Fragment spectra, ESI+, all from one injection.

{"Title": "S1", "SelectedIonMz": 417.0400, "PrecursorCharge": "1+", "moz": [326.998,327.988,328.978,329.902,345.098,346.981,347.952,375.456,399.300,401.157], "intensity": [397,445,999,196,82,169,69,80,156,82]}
Likely inorganic or metal-containing ion. A better scan would help confirm this. It comes off at 1117 s.

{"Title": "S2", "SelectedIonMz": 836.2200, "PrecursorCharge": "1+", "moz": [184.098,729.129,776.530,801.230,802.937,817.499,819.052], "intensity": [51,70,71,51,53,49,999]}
Likely siloxane background ion. A better scan would help confirm this. It comes off at 1190 s.

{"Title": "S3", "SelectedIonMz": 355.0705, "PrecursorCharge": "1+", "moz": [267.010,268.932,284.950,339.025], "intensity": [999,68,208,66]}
Likely siloxane background ion. A better scan would help confirm this. It comes off at 1444 s.

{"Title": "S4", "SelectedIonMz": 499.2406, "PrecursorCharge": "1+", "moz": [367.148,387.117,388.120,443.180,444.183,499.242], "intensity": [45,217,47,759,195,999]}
Tentative composition C32H36O3P+. It comes off at 979 s.
Assigned peaks: 387.117 = C24H20O3P+; 443.180 = C28H28O3P+ loss of C4H8; 499.242 = C32H36O3P+ (precursor)

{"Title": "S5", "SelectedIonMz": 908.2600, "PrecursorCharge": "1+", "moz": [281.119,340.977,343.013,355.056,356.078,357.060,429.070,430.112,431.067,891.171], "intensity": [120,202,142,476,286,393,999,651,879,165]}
Likely siloxane background ion. A better scan would help confirm this. It comes off at 1449 s.

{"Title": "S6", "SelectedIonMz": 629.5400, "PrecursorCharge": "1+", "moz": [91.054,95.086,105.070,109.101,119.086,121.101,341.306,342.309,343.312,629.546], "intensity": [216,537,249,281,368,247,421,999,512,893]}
Small ions: 121.101 C9H13+, 119.086 C9H11+, 109.101 C8H13+, 105.070 C8H9+, 95.086 C7H11+, 91.054 C7H7+. It comes off at 1016 s.

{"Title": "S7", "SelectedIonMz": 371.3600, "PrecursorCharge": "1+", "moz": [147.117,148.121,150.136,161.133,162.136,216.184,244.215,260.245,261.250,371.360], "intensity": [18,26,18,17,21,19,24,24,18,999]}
Small ions: 161.133 C12H17+, 147.117 C11H15+. It comes off at 1680 s.

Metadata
Species: Homo sapiens
Mass spectrometer: LTQ Velos ETD
Method: LC-MS/MS lipidomics, positive mode
Material: cerebrospinal fluid
Clinical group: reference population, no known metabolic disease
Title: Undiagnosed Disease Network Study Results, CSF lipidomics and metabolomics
